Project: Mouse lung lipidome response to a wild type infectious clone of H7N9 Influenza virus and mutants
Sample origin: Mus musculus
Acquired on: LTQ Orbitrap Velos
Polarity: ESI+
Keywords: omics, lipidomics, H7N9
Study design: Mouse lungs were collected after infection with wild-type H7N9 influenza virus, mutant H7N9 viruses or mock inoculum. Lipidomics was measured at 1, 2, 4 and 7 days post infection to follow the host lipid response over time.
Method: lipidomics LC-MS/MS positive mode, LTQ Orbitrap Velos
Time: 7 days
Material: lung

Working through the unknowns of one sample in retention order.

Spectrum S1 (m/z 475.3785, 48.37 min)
strong (>30%): 149.023 [C8H5O3+]
medium (5-30%): 137.000 155.010
weak (<5%): 109.102 [C8H13+] 153.058
Best ion formula, uncertain: C30H51O4+. (p = 0.65).
Candidates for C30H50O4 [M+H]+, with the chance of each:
2-docosoxycarbonylbenzoic acid, CCCCCCCCCCCCCCCCCCCCCCOC(=O)c1ccccc1C(=O)O 0.14
Diundecyl phthalate, CCCCCCCCCCCOC(=O)c1ccccc1C(=O)OCCCCCCCCCCC 0.12
bis(9-methyldecyl) benzene-1,2-dicarboxylate, CC(C)CCCCCCCCOC(=O)c1ccccc1C(=O)OCCCCCCCCC(C)C 0.05
bis(2-ethylnonyl) benzene-1,2-dicarboxylate, CCCCCCCC(CC)COC(=O)c1ccccc1C(=O)OCC(CC)CCCCCCC 0.03
2-(20-methylhenicosoxycarbonyl)benzoic acid, CC(C)CCCCCCCCCCCCCCCCCCCOC(=O)c1ccccc1C(=O)O 0.03
something else 0.63

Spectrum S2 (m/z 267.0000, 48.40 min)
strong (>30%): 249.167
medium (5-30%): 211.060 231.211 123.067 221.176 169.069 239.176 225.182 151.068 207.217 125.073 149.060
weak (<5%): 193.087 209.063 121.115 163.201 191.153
Likely inorganic or metal-containing ion. A better scan would help confirm this. (p = 0.78)

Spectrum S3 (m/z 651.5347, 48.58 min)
strong (>30%): 341.270 [C20H37O4+] 651.541 [C43H71O4+ (precursor)]
medium (5-30%): 267.175 [C19H23O+] 367.285 [C22H39O4+] 633.479 169.005 201.044 213.053 197.047 293.173 158.993 185.053 183.023 211.040 [C13H7O3+] 225.062 157.083 171.079 154.990
Likely formula C43H72O5 ([M+H-H2O]+, ion C43H71O4+). Likely class: Glycerolipids. A better scan would help confirm this. (p = 0.88)

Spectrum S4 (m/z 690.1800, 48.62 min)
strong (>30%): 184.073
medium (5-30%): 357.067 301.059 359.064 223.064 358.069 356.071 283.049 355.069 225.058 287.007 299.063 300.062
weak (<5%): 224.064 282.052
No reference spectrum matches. Tentative formulas, best first: C35H32NO14+, score 0.11.

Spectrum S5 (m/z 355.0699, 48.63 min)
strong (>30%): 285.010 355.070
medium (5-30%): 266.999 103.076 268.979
Likely siloxane background ion. (p = 0.95)

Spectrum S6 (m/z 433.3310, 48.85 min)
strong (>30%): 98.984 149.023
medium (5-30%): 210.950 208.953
Best ion formula, uncertain: C27H45O4+. Much of the strong signal is not assigned to this ion.

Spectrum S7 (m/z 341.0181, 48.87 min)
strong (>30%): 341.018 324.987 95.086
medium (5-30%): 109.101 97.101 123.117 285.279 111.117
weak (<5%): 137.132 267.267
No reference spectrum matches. Tentative formulas, best first: C10H15O9P2+, score 0.50. If right, neutral C10H14O9P2, [M+H]+. Under C10H15O9P2+: fragments: 324.987 C9H11O9P2+, 123.117 C9H15+, 111.117 C8H15+, 109.101 C8H13+, 97.101 C7H13+, 95.086 C7H11+.

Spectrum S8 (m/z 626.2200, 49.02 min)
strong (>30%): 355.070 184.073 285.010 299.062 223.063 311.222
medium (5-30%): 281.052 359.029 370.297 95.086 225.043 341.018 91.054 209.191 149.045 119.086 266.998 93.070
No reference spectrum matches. No formula scored well. Small ions: 119.086 C9H11+, 95.086 C7H11+, 93.070 C7H9+, 91.054 C7H7+.

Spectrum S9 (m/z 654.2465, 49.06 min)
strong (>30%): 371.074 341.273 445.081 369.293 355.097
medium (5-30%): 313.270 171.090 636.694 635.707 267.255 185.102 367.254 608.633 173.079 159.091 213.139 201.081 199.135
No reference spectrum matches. No formula scored well. Small ions: 159.091 C10H11N2+.

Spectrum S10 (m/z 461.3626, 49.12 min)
strong (>30%): 149.023 [C8H5O3+]
Best ion formula, uncertain: C29H49O4+. (p = 0.72).
Candidates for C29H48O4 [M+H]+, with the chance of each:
1-O-decyl 2-O-undecyl benzene-1,2-dicarboxylate, CCCCCCCCCCCOC(=O)c1ccccc1C(=O)OCCCCCCCCCC 0.18
1-O-decyl 2-O-(9-methyldecyl) benzene-1,2-dicarboxylate, CCCCCCCCCCOC(=O)c1ccccc1C(=O)OCCCCCCCCC(C)C 0.07
1-O-hexadecyl 2-O-(3-methylbutyl) benzene-1,2-dicarboxylate, CCCCCCCCCCCCCCCCOC(=O)c1ccccc1C(=O)OCCC(C)C 0.04
2-O-(8-methylnonyl) 1-O-undecyl benzene-1,2-dicarboxylate, CCCCCCCCCCCOC(=O)c1ccccc1C(=O)OCCCCCCCC(C)C 0.04
2-O-hexan-3-yl 1-O-pentadecyl benzene-1,2-dicarboxylate, CCCCCCCCCCCCCCCOC(=O)c1ccccc1C(=O)OC(CC)CCC 0.04
something else 0.63

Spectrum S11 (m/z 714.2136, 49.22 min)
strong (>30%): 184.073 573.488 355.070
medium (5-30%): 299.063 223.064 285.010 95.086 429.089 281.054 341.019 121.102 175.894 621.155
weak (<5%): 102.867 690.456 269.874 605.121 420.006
Likely siloxane background ion. A better scan would help confirm this. (p = 0.93)

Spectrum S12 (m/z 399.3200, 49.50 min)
strong (>30%): 399.317
medium (5-30%): 381.315 271.206 [C19H27O+] 199.073 253.195 [C19H25+] 363.305 99.081 [C6H11O+] 255.211 [C19H27+] 109.101 [C8H13+] 133.101 [C10H13+] 159.117 [C12H15+] 95.086 [C7H11+] 213.164 [C16H21+] 145.101 [C11H13+] 147.117 [C11H15+] 127.112 [C8H15O+] 269.191
weak (<5%): 283.242 [C21H31+]
Best ion formula, uncertain: C22H43N2O4+. This spectrum alone may not be enough to confirm it. (p = 0.52)

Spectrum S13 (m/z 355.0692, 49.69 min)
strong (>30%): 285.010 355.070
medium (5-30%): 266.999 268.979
Likely siloxane background ion. (p = 0.95)

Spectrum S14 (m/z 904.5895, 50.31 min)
strong (>30%): 184.073 [C5H15NO4P+]
medium (5-30%): 721.518 [C42H74O7P+] 146.982 545.452 198.089 [C6H17NO4P+] 440.128 514.024 390.762
weak (<5%): 441.336 257.272 120.931
Best ion formula, uncertain: C47H87NO13P+. (p = 0.72)

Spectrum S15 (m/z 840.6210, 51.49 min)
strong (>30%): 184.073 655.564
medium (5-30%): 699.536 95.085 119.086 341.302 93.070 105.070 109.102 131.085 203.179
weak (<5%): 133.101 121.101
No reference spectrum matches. No formula scored well. Small ions: 131.085 C10H11+, 119.086 C9H11+, 109.102 C8H13+, 105.070 C8H9+, 95.085 C7H11+, 93.070 C7H9+.
